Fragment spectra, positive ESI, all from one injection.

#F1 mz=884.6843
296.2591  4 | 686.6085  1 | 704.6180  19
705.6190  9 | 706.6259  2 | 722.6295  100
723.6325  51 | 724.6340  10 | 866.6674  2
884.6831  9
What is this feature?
Losses from the precursor: C6H10O5 to 722.6295, C6H12O6 to 704.6180. No confident formula. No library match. tR 943 s.

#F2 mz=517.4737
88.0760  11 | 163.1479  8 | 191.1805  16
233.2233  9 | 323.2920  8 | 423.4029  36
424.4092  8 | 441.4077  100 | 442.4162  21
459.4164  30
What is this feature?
Small ions: 88.0760 C4H10NO+. No confident formula. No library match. tR 921 s.

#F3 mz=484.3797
137.1323  9 | 191.1801  8 | 205.1946  8 C15H25+
207.1022  100 C12H15O3+ | 208.1045  14 | 247.1327  18 C15H19O3+
275.1637  6 C17H23O3+ | 467.3533  18 C31H47O3+ | 468.3554  6
484.3788  14 precursor
Best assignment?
[M+NH4]+ of C31H46O3; a weak lead is CC(=O)Oc1c(C)c(C)c2c(c1C)CCC(C)(CCC=C(C)CCC=C(C)CCC=C(C)C)O2 or something close to it. Estimated probability 0.52. tR 958 s.
Structure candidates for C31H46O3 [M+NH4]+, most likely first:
CC(=O)Oc1c(C)c(C)c2c(c1C)CCC(C)(CCC=C(C)CCC=C(C)CCC=C(C)C)O2 0.49
CC(=O)Oc1c(C)c(C)c(O)c(CC=C(C)CCC=C(C)CCC=C(C)CCC=C(C)C)c1C 0.05
CC(C)=CCCC(C)=CCCC(C)=CCCC1(C)CCc2cc(OC(=O)C(C)C)cc(C)c2O1 0.03
other 0.43

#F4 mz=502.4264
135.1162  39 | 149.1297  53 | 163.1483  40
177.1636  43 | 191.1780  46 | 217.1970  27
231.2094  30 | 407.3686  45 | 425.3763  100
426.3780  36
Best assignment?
Likely formula C32H52O3 ([M+NH4]+, ion C32H56NO3+). tR 926 s.

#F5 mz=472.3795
109.1000  3 | 135.1160  3 | 165.0903  24 C10H13O2+
175.0756  6 C11H11O2+ | 203.1790  3 | 205.1219  7 C13H17O2+
217.1214  12 C14H17O2+ | 423.3261  100 C29H43O2+ | 424.3291  35
425.3308  5
What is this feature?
[M+NH4]+ of C30H46O3; a weak lead is COCc1c(O)c(C)c(C)c2c1CCC(C)(CCC=C(C)CCC=C(C)CCC=C(C)C)O2 or something close to it. Estimated probability 0.51. tR 916 s.
Structure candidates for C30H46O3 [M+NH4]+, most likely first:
COCc1c(O)c(C)c(C)c2c1CCC(C)(CCC=C(C)CCC=C(C)CCC=C(C)C)O2 0.15
other 0.85

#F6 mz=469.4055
81.0709  24 | 109.0998  23 | 121.1007  22
137.1326  37 | 149.1327  28 | 191.1792  34
205.1944  24 C15H25+ | 409.3812  54 C30H49+ | 435.4181  100
469.4051  25 precursor
Annotation?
Likely formula C32H52O2 ([M+H]+, ion C32H53O2+). Estimated probability 0.95. tR 939 s.
Structure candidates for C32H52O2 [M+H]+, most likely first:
lupeol acetate, C=C(C)C1CCC2(C)CCC3(C)C(CCC4C5(C)CCC(OC(C)=O)C(C)(C)C5CCC43C)C12 0.16
taraxasterol acetate, C=C1CCC2(C)CCC3(C)C(CCC4C5(C)CCC(OC(C)=O)C(C)(C)C5CCC43C)C2C1C 0.08
Germanicol acetate, CC(=O)OC1CCC2(C)C(CCC3(C)C2CCC2C4=CC(C)(C)CCC4(C)CCC23C)C1(C)C 0.05
Glutinol Acetate, CC(=O)OC1CCC2C(=CCC3C2(C)CCC2(C)C4CC(C)(C)CCC4(C)CCC32C)C1(C)C 0.03
other 0.68

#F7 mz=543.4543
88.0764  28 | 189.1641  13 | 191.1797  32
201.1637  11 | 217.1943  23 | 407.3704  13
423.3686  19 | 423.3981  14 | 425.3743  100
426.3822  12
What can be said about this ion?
Small ions: 88.0764 C4H10NO+. Ranked ion formulas (unconfirmed): C34H59N2O3+ (77% of fragment height). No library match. tR 934 s.

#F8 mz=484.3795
137.1318  8 | 191.1791  8 | 205.1963  9
207.1021  100 C12H15O3+ | 208.1052  12 | 247.1323  17 C15H19O3+
275.1646  5 C17H23O3+ | 467.3500  16 C31H47O3+ | 468.3555  5
484.3774  12 precursor
Best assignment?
[M+NH4]+ of C31H46O3; a weak lead is CC(=O)Oc1c(C)c(C)c2c(c1C)CCC(C)(CCC=C(C)CCC=C(C)CCC=C(C)C)O2 or something close to it. Class: Prenol lipids. Estimated probability 0.52. tR 958 s.
Structure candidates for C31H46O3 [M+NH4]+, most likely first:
CC(=O)Oc1c(C)c(C)c2c(c1C)CCC(C)(CCC=C(C)CCC=C(C)CCC=C(C)C)O2 0.49
CC(=O)Oc1c(C)c(C)c(O)c(CC=C(C)CCC=C(C)CCC=C(C)CCC=C(C)C)c1C 0.05
CC(C)=CCCC(C)=CCCC(C)=CCCC1(C)CCc2cc(OC(=O)C(C)C)cc(C)c2O1 0.03
other 0.43

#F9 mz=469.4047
149.1317  27 | 163.1462  23 | 191.1784  100
205.1934  25 | 217.1942  24 C16H25+ | 219.2120  44
409.3820  78 C30H49+ | 410.3850  29 | 435.4152  45
469.4032  74 precursor
What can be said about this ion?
Likely formula C32H52O2 ([M+H]+, ion C32H53O2+). Class: Prenol lipids. Estimated probability 0.73. tR 938 s.
Structure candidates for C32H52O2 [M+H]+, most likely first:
beta-amyrin acetate, CC(=O)OC1CCC2(C)C(CCC3(C)C2CC=C2C4CC(C)(C)CCC4(C)CCC23C)C1(C)C 0.05
CC(=O)OC1CCC2(C)C(CCC3(C)C2CC=C2C4C(C)C(C)CCC4(C)CCC23C)C1(C)C 0.05
other 0.90

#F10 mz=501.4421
123.1162  8 | 177.1642  26 C13H21+ | 191.1822  8
195.1751  17 C13H23O+ | 229.1956  20 C17H25+ | 231.2100  17 C17H27+
407.3658  19 C30H47+ | 425.3780  100 C30H49O+ | 426.3810  29
467.3945  7
What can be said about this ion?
Ion formula probably C32H57N2O2+. This ion alone may not settle the call. Estimated probability 0.67. tR 952 s.

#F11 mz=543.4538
135.1159  12 | 177.1640  38 C13H21+ | 195.1754  23
229.1942  20 C17H25+ | 231.2131  21 | 407.3681  45 C30H47+
425.3794  100 C30H49O+ | 426.3803  21 | 467.3861  21 C32H51O2+
543.4490  53 precursor
Identity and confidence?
Ion formula probably C34H59N2O3+. This ion alone may not settle the call. Estimated probability 0.55. tR 955 s.

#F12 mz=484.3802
137.1323  10 | 191.1792  9 | 205.1952  7 C15H25+
207.1022  100 C12H15O3+ | 208.1052  14 | 247.1337  19 C15H19O3+
275.1638  5 C17H23O3+ | 467.3527  15 C31H47O3+ | 468.3549  5
484.3793  11 precursor
What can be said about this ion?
[M+NH4]+ of C31H46O3; a weak lead is CC(=O)Oc1c(C)c(C)c2c(c1C)CCC(C)(CCC=C(C)CCC=C(C)CCC=C(C)C)O2 or something close to it. Estimated probability 0.52. tR 956 s.
Structure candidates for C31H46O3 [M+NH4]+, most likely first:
CC(=O)Oc1c(C)c(C)c2c(c1C)CCC(C)(CCC=C(C)CCC=C(C)CCC=C(C)C)O2 0.49
CC(=O)Oc1c(C)c(C)c(O)c(CC=C(C)CCC=C(C)CCC=C(C)CCC=C(C)C)c1C 0.05
CC(C)=CCCC(C)=CCCC(C)=CCCC1(C)CCc2cc(OC(=O)C(C)C)cc(C)c2O1 0.03
other 0.43

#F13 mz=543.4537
95.0854  31 C7H11+ | 102.0911  34 C5H12NO+ | 177.1673  23
195.1728  21 | 229.1942  24 C17H25+ | 231.2079  30
357.2293  20 C22H31NO3+• | 407.3685  35 C30H47+ | 425.3773  100 C30H49O+
426.3831  24
Which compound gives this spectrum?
Ion formula probably C34H59N2O3+. This ion alone may not settle the call. Estimated probability 0.67. tR 951 s.

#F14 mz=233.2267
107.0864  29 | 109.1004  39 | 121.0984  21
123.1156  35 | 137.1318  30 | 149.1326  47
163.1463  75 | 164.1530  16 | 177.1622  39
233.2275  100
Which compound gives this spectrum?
Composition C17H29+; not identified further. A better scan would help confirm this. tR 920 s.

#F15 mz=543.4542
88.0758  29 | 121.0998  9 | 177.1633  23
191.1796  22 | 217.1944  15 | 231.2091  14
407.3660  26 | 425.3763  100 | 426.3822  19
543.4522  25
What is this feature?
Small ions: 88.0758 C4H10NO+. Ranked ion formulas (unconfirmed): C34H59N2O3+ (74% of fragment height). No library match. tR 914 s.

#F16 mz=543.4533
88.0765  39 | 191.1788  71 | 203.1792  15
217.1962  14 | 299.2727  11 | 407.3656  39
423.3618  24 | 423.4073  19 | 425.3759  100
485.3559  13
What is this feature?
Small ions: 88.0765 C4H10NO+. Ranked ion formulas (unconfirmed): C34H59N2O3+ (70% of fragment height). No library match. tR 933 s.

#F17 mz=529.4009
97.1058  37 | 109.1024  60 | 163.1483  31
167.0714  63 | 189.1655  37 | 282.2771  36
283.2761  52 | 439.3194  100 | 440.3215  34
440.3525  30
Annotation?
Ion formula probably C32H53N2O4+. tR 913 s.

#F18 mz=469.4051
123.1161  20 | 149.1321  26 | 163.1510  21
191.1784  100 | 203.1786  21 C15H23+ | 205.1944  28 C15H25+
219.2094  54 C16H27+ | 409.3822  52 C30H49+ | 410.3840  31
469.4008  58 precursor
What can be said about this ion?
Likely formula C32H52O2 ([M+H]+, ion C32H53O2+). Class: Prenol lipids. Estimated probability 0.74. tR 930 s.
Structure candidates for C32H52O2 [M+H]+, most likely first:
beta-amyrin acetate, CC(=O)OC1CCC2(C)C(CCC3(C)C2CC=C2C4CC(C)(C)CCC4(C)CCC23C)C1(C)C 0.05
CC(=O)OC1CCC2(C)C(CCC3(C)C2CC=C2C4C(C)C(C)CCC4(C)CCC23C)C1(C)C 0.05
other 0.90

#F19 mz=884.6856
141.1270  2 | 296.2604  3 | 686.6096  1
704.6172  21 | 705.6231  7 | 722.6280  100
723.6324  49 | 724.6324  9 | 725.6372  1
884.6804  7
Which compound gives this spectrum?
Losses from the precursor: C6H10O5 to 722.6280, C6H12O6 to 704.6172. No confident formula. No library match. tR 945 s.

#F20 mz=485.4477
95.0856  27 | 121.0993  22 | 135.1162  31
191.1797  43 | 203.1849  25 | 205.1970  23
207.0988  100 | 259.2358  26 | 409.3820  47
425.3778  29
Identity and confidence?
Ion formula probably C32H57N2O+. This ion alone may not settle the call. tR 945 s.

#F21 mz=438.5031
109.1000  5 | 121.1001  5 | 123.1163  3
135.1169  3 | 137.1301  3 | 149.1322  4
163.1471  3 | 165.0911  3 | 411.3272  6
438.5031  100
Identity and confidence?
No confident formula. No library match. tR 929 s.

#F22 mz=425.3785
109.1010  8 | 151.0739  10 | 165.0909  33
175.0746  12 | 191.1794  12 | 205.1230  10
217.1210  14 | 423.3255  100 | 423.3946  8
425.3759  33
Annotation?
Composition C30H49O+; not identified further. May be an in-source fragment. Some main peaks are unassigned, so the spectrum may be mixed. tR 914 s.

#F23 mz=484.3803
137.1327  9 | 191.1791  8 | 205.1956  7 C15H25+
207.1024  100 C12H15O3+ | 208.1051  14 | 247.1331  18 C15H19O3+
275.1645  5 C17H23O3+ | 467.3527  17 C31H47O3+ | 468.3555  6
484.3791  11 precursor
Best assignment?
[M+NH4]+ of C31H46O3; a weak lead is CC(=O)Oc1c(C)c(C)c2c(c1C)CCC(C)(CCC=C(C)CCC=C(C)CCC=C(C)C)O2 or something close to it. Estimated probability 0.52. tR 954 s.
Structure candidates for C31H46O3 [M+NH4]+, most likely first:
CC(=O)Oc1c(C)c(C)c2c(c1C)CCC(C)(CCC=C(C)CCC=C(C)CCC=C(C)C)O2 0.49
CC(=O)Oc1c(C)c(C)c(O)c(CC=C(C)CCC=C(C)CCC=C(C)CCC=C(C)C)c1C 0.05
CC(C)=CCCC(C)=CCCC(C)=CCCC1(C)CCc2cc(OC(=O)C(C)C)cc(C)c2O1 0.03
other 0.43

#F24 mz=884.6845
261.2200  2 | 686.6075  15 C44H80NO4+ | 687.6071  5 C48H79O2+
688.6034  2 | 688.6244  2 | 704.6177  100 C44H82NO5+
705.6212  45 | 706.6266  11 | 866.6696  14 C50H92NO10+
867.6716  7
What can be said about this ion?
Tentatively the lipid HexCer 44:3;O5 (C50H93NO11, [M+H]+). Estimated probability 0.60. tR 915 s.

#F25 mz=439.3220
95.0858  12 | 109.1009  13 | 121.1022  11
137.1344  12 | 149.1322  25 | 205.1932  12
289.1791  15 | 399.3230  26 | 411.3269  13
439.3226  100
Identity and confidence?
Composition C29H43O3+; not identified further. A better scan would help confirm this. tR 934 s.

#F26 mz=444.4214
81.0703  65 C6H9+ | 95.0854  63 C7H11+ | 109.1006  100 C8H13+
123.1163  58 | 135.1165  54 | 137.1318  77
149.1318  66 | 203.1786  66 C15H23+ | 259.2412  84 C19H31+
409.3819  90 C30H49+
What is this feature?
Likely formula C30H50O ([M+NH4]+, ion C30H54NO+). Estimated probability 0.86. tR 944 s.

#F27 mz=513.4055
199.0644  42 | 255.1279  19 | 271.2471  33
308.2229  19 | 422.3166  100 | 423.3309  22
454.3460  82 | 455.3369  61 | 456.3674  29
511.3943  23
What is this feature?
Ion formula probably C32H53N2O3+. This ion alone may not settle the call. tR 916 s.

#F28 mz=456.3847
149.1323  14 | 163.1477  14 | 165.0905  94 C10H13O2+
191.1783  20 | 205.1210  15 C13H17O2+ | 207.1735  16 C14H23O+
233.2256  27 C17H29+ | 423.3972  35 | 439.3569  15 C30H47O2+
441.4082  100
What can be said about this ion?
Likely formula C30H46O2 ([M+NH4]+, ion C30H50NO2+). Estimated probability 0.78. tR 919 s.

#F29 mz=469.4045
81.0698  29 C6H9+ | 123.1183  28 | 135.1152  24
137.1317  30 | 149.1316  39 | 161.1325  20 C12H17+
163.1475  21 | 409.3829  21 C30H49+ | 435.4163  100
436.4202  31
Annotation?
Likely formula C32H52O2 ([M+H]+, ion C32H53O2+). Estimated probability 0.96. tR 941 s.
Structure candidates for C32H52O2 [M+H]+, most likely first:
lupeol acetate, C=C(C)C1CCC2(C)CCC3(C)C(CCC4C5(C)CCC(OC(C)=O)C(C)(C)C5CCC43C)C12 0.16
taraxasterol acetate, C=C1CCC2(C)CCC3(C)C(CCC4C5(C)CCC(OC(C)=O)C(C)(C)C5CCC43C)C2C1C 0.08
Germanicol acetate, CC(=O)OC1CCC2(C)C(CCC3(C)C2CCC2C4=CC(C)(C)CCC4(C)CCC23C)C1(C)C 0.05
Glutinol Acetate, CC(=O)OC1CCC2C(=CCC3C2(C)CCC2(C)C4CC(C)(C)CCC4(C)CCC32C)C1(C)C 0.03
other 0.68

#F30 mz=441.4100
109.1000  19 C8H13+ | 123.1151  19 | 149.1312  23
163.1470  35 | 177.1634  23 C13H21+ | 191.1787  35
233.2254  35 C17H29+ | 423.3964  40 C31H51+ | 439.5050  100
441.4098  96 precursor
Which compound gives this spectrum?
Ion formula probably C31H53O+. This ion alone may not settle the call. Estimated probability 0.66. tR 923 s.

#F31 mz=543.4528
123.1169  18 | 137.1318  17 | 177.1635  47 C13H21+
195.1742  21 C13H23O+ | 229.1965  19 | 407.3653  38 C30H47+
425.3786  100 C30H49O+ | 426.3874  30 C30H50O+• | 467.3886  17 C32H51O2+
543.4447  35
Best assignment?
Ion formula probably C34H59N2O3+. This ion alone may not settle the call. Estimated probability 0.85. tR 953 s.

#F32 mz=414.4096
81.0708  68 | 95.0851  76 C7H11+ | 109.1002  77 C8H13+
121.1006  54 | 123.1171  73 | 137.1315  99
149.1311  100 | 177.1637  73 C13H21+ | 205.1941  42 C15H25+
414.4064  78 precursor
Which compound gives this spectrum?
Composition C29H52N+; not identified further. Estimated probability 0.99. tR 970 s.

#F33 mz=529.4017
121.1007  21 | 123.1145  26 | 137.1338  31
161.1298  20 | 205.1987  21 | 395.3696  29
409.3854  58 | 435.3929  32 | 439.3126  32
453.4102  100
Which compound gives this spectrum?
No confident formula. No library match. tR 932 s.

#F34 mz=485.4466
95.0851  34 C7H11+ | 109.1010  35 C8H13+ | 123.1155  31
177.1629  29 C13H21+ | 207.1021  44 | 409.3803  100 C30H49+
423.3233  29 | 425.3755  34 C30H49O+ | 427.3872  30
447.4528  37
Best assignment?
Ion formula probably C32H57N2O+. This ion alone may not settle the call. Estimated probability 0.90. tR 967 s.

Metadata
Source given for the study: eudicotyledons
Mass spectrometer: Maxis II q-TOF
Study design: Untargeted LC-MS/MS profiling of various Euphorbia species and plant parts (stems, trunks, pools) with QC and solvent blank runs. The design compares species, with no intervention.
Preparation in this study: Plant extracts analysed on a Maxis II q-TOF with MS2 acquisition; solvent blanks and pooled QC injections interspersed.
Dataset: Various plant parts
Accession: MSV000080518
